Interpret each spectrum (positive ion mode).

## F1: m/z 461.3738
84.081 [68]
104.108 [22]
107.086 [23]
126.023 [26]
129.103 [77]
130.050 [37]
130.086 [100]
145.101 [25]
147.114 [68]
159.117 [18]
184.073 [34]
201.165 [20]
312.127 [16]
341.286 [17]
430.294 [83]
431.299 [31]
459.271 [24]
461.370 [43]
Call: Low-mass fragments fit 159.117 C12H15+, 145.101 C11H13+, 130.050 C5H8NO3+, 129.103 C6H13N2O+, 107.086 C8H11+, 104.108 C5H14NO+, 84.081 C5H10N+. Commonly read as 104.108 (choline), 84.081 (lysine or pipecolate immonium), though other structures fit. No formula scored well. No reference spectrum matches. It comes off at 367 s.

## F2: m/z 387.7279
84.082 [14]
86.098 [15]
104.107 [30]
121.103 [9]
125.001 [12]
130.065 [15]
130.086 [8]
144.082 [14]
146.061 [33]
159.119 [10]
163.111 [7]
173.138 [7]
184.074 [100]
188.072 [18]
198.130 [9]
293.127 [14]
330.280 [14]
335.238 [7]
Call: Low-mass fragments fit 144.082 C10H10N+, 130.065 C9H8N+, 104.107 C5H14NO+, 84.082 C5H10N+. Commonly read as 130.065 (indole methylene), 104.107 (choline), though other structures fit. No formula scored well. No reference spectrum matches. It comes off at 369 s.

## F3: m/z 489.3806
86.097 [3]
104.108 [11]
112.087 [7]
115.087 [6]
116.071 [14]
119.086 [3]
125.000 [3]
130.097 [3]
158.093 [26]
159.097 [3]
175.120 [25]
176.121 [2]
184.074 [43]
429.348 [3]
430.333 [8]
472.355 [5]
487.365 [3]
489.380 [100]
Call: Losses from the precursor: NH3 to 472.355. Low-mass fragments fit 158.093 C6H12N3O2+, 130.097 C5H12N3O+, 119.086 C9H11+, 116.071 C5H10NO2+, 115.087 C5H11N2O+, 112.087 C5H10N3+, 104.108 C5H14NO+, 86.097 C5H12N+. Commonly read as 104.108 (choline), though other structures fit. No formula scored well. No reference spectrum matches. It comes off at 370 s.

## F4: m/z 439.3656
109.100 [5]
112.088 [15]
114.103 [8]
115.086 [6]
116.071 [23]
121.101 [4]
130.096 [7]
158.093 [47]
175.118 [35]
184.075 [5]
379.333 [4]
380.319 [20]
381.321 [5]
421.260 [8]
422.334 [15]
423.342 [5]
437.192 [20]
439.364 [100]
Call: Likely the lipid FA 18:1 amide of arginine (C24H46N4O3, [M+H]+). Estimated probability 0.85. It comes off at 366 s.
Peak formulas, by exact mass: 439.364 C24H47N4O3+ (precursor); 380.319 C23H42NO3+ (loss of CH5N3); 379.333 C23H43N2O2+ (loss of CH4N2O); 158.093 C6H12N3O2+; 121.101 C9H13+; 116.071 C5H10NO2+; 115.086 C5H11N2O+; 114.103 C5H12N3+; 112.088 C5H10N3+

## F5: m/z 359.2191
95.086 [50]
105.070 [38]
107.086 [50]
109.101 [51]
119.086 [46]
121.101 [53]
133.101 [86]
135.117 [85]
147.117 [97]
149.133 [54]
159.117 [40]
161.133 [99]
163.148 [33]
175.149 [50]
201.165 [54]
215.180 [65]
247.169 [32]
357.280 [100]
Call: Low-mass fragments fit 163.148 C12H19+, 161.133 C12H17+, 159.117 C12H15+, 149.133 C11H17+, 147.117 C11H15+, 135.117 C10H15+, 133.101 C10H13+, 121.101 C9H13+, 119.086 C9H11+, 109.101 C8H13+, 107.086 C8H11+, 105.070 C8H9+, 95.086 C7H11+. No formula scored well. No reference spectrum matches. It comes off at 370 s.

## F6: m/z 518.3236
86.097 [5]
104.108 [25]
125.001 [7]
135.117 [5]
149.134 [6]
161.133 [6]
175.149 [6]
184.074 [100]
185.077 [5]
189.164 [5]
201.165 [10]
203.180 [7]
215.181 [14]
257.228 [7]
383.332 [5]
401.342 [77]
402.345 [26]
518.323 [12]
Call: A weak lead: LPC 18:3, C26H48NO7P, [M+H]+. Estimated probability 0.66. It comes off at 364 s.
Peak formulas, by exact mass: 518.323 C26H49NO7P+ (precursor); 257.228 C19H29+; 215.181 C16H23+; 203.180 C15H23+; 201.165 C15H21+; 189.164 C14H21+; 184.074 C5H15NO4P+; 175.149 C13H19+; 161.133 C12H17+; 135.117 C10H15+; 125.001 C2H6O4P+; 104.108 C5H14NO+; 86.097 C5H12N+

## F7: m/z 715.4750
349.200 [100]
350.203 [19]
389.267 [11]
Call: Formula candidates: C37H67N2O11+ (score 0.10, explains 100%). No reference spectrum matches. It comes off at 386 s.

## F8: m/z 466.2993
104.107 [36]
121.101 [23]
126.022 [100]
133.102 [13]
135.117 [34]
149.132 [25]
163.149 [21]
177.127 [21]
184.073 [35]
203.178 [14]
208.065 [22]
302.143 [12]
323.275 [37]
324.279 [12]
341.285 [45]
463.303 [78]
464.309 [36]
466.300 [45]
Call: Low-mass fragments fit 163.149 C12H19+, 149.132 C11H17+, 135.117 C10H15+, 133.102 C10H13+, 121.101 C9H13+, 104.107 C5H14NO+. Commonly read as 104.107 (choline), though other structures fit. No formula scored well. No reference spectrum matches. It comes off at 365 s.

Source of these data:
Species: Kyphosus
Mass spectrometer: maXis
Study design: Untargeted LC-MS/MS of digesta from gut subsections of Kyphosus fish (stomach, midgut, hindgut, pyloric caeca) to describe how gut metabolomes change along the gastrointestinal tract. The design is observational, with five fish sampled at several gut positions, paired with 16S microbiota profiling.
Extract: 50% MeOH/H2O
Gut section: midgut 2
Method: polar C18, ESI positive, DDA, maXis HD
Material: gut digesta
Project: Fishgut Samples from Kona June 2019
